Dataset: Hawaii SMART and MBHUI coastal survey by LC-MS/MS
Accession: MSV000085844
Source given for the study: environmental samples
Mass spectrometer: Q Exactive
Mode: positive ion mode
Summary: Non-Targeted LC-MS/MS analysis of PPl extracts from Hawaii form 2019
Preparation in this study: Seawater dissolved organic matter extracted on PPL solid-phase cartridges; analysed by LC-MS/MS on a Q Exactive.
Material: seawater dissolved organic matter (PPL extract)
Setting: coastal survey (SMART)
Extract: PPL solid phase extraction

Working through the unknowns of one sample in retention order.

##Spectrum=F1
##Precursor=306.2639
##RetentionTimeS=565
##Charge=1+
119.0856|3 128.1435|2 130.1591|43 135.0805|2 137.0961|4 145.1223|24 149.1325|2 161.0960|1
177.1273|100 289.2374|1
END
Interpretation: Best ion formula, uncertain: C16H36NO4+. This ion alone may not settle the call.

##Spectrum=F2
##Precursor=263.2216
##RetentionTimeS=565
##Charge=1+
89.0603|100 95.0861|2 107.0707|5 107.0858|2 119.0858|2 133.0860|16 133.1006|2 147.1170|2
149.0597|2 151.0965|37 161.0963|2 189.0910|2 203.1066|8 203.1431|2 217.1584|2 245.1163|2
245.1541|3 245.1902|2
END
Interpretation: Tentatively 2-[2-(2-octoxyethoxy)ethoxy]ethanol, CCCCCCCCOCCOCCOCCO or a related isomer (C14H30O4, [M+H]+). Estimated probability 0.51.
Ranked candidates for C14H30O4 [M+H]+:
- 2-[2-(2-octoxyethoxy)ethoxy]ethanol, CCCCCCCCOCCOCCOCCO, p=0.20
- not listed, p=0.80
Annotated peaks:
- 151.0965 C6H15O4+
- 107.0707 C4H11O3+

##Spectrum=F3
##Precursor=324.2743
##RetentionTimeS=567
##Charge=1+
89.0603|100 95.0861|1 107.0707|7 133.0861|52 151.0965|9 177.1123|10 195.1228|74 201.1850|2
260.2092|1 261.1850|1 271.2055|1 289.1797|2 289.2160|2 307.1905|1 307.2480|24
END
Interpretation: [M+NH4]+ of C16H34O5, probably CCCCCCCCOCCOCCOCCOCCO. Estimated probability 0.72.
Ranked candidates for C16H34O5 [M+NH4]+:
- CCCCCCCCOCCOCCOCCOCCO, p=0.72
- not listed, p=0.28
Annotated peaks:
- 307.2480 C16H35O5+ loss of NH3
- 195.1228 C8H19O5+
- 177.1123 C8H17O4+
- 151.0965 C6H15O4+
- 133.0861 C6H13O3+
- 107.0707 C4H11O3+
- 89.0603 C4H9O2+

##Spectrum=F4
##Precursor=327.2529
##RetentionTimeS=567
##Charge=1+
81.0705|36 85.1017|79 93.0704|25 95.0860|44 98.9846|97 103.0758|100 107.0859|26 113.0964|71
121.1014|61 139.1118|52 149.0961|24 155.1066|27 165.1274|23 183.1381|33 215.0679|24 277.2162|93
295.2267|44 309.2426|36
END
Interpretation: Likely formula C19H34O4 ([M+H]+, ion C19H35O4+). Estimated probability 0.88.
Annotated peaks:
- 309.2426 C19H33O3+ loss of H2O
- 295.2267 C18H31O3+ loss of CH4O
- 277.2162 C18H29O2+ loss of CH6O2
- 183.1381 C11H19O2+
- 165.1274 C11H17O+
- 155.1066 C9H15O2+
- 149.0961 C10H13O+
- 139.1118 C9H15O+
- 121.1014 C9H13+
- 113.0964 C7H13O+
- 107.0859 C8H11+
- 103.0758 C5H11O2+
- 95.0860 C7H11+
- 93.0704 C7H9+
- 85.1017 C6H13+
- 81.0705 C6H9+

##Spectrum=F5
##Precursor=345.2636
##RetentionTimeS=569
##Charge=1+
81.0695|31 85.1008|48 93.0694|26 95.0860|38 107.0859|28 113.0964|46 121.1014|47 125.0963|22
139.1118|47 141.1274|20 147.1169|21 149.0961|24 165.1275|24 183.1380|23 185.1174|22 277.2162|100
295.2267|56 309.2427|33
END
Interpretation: Tentatively the lipid FA 18:1;O3 methyl ester (C19H36O5, [M+H]+). Estimated probability 0.54.
Annotated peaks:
- 309.2427 C19H33O3+ loss of 2 H2O
- 295.2267 C18H31O3+ loss of CH6O2
- 277.2162 C18H29O2+ loss of CH8O3
- 185.1174 C10H17O3+
- 183.1380 C11H19O2+
- 165.1275 C11H17O+
- 149.0961 C10H13O+
- 147.1169 C11H15+
- 141.1274 C9H17O+
- 139.1118 C9H15O+
- 125.0963 C8H13O+
- 121.1014 C9H13+
- 113.0964 C7H13O+
- 107.0859 C8H11+
- 95.0860 C7H11+
- 93.0694 C7H9+
- 85.1008 C6H13+
- 81.0695 C6H9+

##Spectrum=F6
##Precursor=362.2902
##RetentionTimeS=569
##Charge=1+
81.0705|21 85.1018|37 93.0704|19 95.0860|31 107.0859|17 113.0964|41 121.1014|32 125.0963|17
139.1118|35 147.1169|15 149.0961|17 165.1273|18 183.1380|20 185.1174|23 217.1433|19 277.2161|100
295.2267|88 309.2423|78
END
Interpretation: Tentatively the lipid FA 18:1;O3 methyl ester (C19H36O5, [M+NH4]+). Estimated probability 0.56.
Annotated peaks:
- 309.2423 C19H33O3+ loss of 2 H2O + NH3
- 295.2267 C18H31O3+ loss of CH9NO2
- 277.2161 C18H29O2+ loss of CH11NO3
- 217.1433 C11H21O4+
- 185.1174 C10H17O3+
- 183.1380 C11H19O2+
- 165.1273 C11H17O+
- 149.0961 C10H13O+
- 147.1169 C11H15+
- 139.1118 C9H15O+
- 125.0963 C8H13O+
- 121.1014 C9H13+
- 113.0964 C7H13O+
- 107.0859 C8H11+
- 95.0860 C7H11+
- 93.0704 C7H9+
- 85.1018 C6H13+
- 81.0705 C6H9+

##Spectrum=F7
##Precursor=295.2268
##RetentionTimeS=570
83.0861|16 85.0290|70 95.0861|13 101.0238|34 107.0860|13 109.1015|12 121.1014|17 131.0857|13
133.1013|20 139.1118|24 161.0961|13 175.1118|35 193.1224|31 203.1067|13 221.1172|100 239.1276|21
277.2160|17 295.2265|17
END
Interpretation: Ion formula C18H31O3+; adduct and structure open. A better scan would help confirm this. Estimated probability 0.98.
Annotated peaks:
- 295.2265 C18H31O3+ precursor
- 277.2160 C18H29O2+ loss of H2O
- 193.1224 C12H17O2+
- 161.0961 C11H13O+
- 139.1118 C9H15O+
- 133.1013 C10H13+
- 131.0857 C10H11+
- 121.1014 C9H13+
- 109.1015 C8H13+
- 107.0860 C8H11+
- 101.0238 C4H5O3+
- 95.0861 C7H11+
- 85.0290 C4H5O2+
- 83.0861 C6H11+

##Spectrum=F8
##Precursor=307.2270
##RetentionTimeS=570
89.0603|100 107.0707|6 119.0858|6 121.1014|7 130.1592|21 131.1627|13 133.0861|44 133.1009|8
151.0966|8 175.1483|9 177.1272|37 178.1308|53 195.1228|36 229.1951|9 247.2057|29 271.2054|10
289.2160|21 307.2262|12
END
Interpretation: Likely formula C19H30O3 ([M+H]+, ion C19H31O3+). Estimated probability 0.88.
Annotated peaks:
- 307.2262 C19H31O3+ precursor
- 289.2160 C19H29O2+ loss of H2O
- 271.2054 C19H27O+ loss of 2 H2O
- 247.2057 C17H27O+ loss of C2H4O2
- 229.1951 C17H25+ loss of C2H6O3
- 177.1272 C12H17O+
- 175.1483 C13H19+
- 133.1009 C10H13+
- 121.1014 C9H13+
- 119.0858 C9H11+
- 107.0707 C4H11O3+

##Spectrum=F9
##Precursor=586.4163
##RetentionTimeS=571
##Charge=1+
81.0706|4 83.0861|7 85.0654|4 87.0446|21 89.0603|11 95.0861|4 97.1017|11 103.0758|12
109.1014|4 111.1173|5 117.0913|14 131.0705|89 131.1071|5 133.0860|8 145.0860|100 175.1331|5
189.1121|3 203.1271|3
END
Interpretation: Likely formula C28H56O11 ([M+NH4]+, ion C28H60NO11+). Estimated probability 0.85.
Annotated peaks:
- 175.1331 C9H19O3+
- 145.0860 C7H13O3+
- 133.0860 C6H13O3+
- 131.1071 C7H15O2+
- 131.0705 C6H11O3+
- 117.0913 C6H13O2+
- 111.1173 C8H15+
- 109.1014 C8H13+
- 103.0758 C5H11O2+
- 97.1017 C7H13+
- 95.0861 C7H11+
- 89.0603 C4H9O2+
- 87.0446 C4H7O2+
- 85.0654 C5H9O+
- 83.0861 C6H11+
- 81.0706 C6H9+

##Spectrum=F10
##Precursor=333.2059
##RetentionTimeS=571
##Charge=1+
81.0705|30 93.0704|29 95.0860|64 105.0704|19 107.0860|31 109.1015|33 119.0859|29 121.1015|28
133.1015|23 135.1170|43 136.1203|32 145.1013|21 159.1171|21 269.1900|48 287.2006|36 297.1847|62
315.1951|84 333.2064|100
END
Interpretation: Ion formula C20H29O4+; adduct and structure open. Estimated probability 1.00.
Annotated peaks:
- 333.2064 C20H29O4+ precursor
- 297.1847 C20H25O2+ loss of 2 H2O
- 287.2006 C19H27O2+ loss of CH2O2
- 269.1900 C19H25O+ loss of CH2O2 + H2O
- 159.1171 C12H15+
- 145.1013 C11H13+
- 135.1170 C10H15+
- 133.1015 C10H13+
- 121.1015 C9H13+
- 119.0859 C9H11+
- 109.1015 C8H13+
- 107.0860 C8H11+
- 105.0704 C8H9+
- 95.0860 C7H11+
- 93.0704 C7H9+
- 81.0705 C6H9+

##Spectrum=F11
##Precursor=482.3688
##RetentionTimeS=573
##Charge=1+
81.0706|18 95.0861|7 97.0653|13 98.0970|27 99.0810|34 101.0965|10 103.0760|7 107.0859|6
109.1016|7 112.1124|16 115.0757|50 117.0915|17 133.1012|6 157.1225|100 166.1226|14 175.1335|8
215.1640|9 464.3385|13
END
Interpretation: Best ion formula, uncertain: C24H52NO8+. Estimated probability 0.65.
Annotated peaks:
- 215.1640 C12H23O3+
- 175.1335 C9H19O3+
- 166.1226 C10H16NO+
- 157.1225 C9H17O2+
- 133.1012 C10H13+
- 117.0915 C6H13O2+
- 115.0757 C6H11O2+
- 109.1016 C8H13+
- 107.0859 C8H11+
- 103.0760 C5H11O2+
- 101.0965 C6H13O+
- 99.0810 C6H11O+
- 97.0653 C6H9O+
- 95.0861 C7H11+
- 81.0706 C6H9+

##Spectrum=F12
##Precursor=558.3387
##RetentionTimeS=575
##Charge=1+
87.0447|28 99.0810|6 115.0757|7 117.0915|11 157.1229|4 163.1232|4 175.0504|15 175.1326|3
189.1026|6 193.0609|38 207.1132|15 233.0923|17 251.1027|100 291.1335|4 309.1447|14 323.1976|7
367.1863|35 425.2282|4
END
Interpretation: Best ion formula, uncertain: C27H48N3O9+. Estimated probability 0.59.
Annotated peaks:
- 425.2282 C21H33N2O7+
- 367.1863 C18H27N2O6+
- 323.1976 C17H27N2O4+
- 309.1447 C15H21N2O5+
- 251.1027 C12H15N2O4+
- 233.0923 C12H13N2O3+
- 207.1132 C11H15N2O2+
- 193.0609 C9H9N2O3+
- 189.1026 C11H13N2O+
- 175.0504 C9H7N2O2+
- 163.1232 C10H15N2+
- 117.0915 C6H13O2+
- 115.0757 C6H11O2+
- 99.0810 C6H11O+
- 87.0447 C4H7O2+

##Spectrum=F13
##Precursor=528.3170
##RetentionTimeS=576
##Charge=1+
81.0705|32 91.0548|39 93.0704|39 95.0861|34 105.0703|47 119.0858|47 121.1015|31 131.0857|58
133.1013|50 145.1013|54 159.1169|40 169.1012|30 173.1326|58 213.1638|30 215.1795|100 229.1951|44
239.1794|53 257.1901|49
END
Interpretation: Best ion formula, uncertain: C27H46NO9+. Estimated probability 0.60.
Annotated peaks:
- 257.1901 C18H25O+
- 239.1794 C18H23+
- 229.1951 C17H25+
- 215.1795 C16H23+
- 213.1638 C16H21+
- 173.1326 C13H17+
- 169.1012 C13H13+
- 159.1169 C12H15+
- 145.1013 C11H13+
- 133.1013 C10H13+
- 131.0857 C10H11+
- 121.1015 C9H13+
- 119.0858 C9H11+
- 105.0703 C8H9+
- 95.0861 C7H11+
- 93.0704 C7H9+
- 91.0548 C7H7+
- 81.0705 C6H9+

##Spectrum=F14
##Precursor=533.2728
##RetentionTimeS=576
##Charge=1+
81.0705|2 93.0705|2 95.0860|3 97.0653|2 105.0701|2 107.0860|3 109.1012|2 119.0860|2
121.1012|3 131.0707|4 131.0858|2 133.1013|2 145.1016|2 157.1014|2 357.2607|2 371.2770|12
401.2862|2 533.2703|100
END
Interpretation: Best ion formula, uncertain: C27H42NaO9+. A better scan would help confirm this. Estimated probability 0.70.
Annotated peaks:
- 533.2703 C27H42NaO9+ precursor
- 157.1014 C12H13+
- 145.1016 C11H13+
- 133.1013 C10H13+
- 131.0858 C10H11+
- 131.0707 C6H11O3+
- 121.1012 C9H13+
- 119.0860 C9H11+
- 109.1012 C8H13+
- 107.0860 C8H11+
- 105.0701 C8H9+
- 97.0653 C6H9O+
- 95.0860 C7H11+
- 93.0705 C7H9+
- 81.0705 C6H9+

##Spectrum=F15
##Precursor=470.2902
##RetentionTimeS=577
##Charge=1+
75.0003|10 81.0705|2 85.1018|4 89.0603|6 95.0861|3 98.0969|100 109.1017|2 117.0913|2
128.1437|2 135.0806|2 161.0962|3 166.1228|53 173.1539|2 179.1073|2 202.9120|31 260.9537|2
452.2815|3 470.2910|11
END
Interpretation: Best ion formula, uncertain: C28H40NO5+. Estimated probability 0.58.
Annotated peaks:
- 470.2910 C28H40NO5+ precursor
- 166.1228 C10H16NO+
- 98.0969 C6H12N+
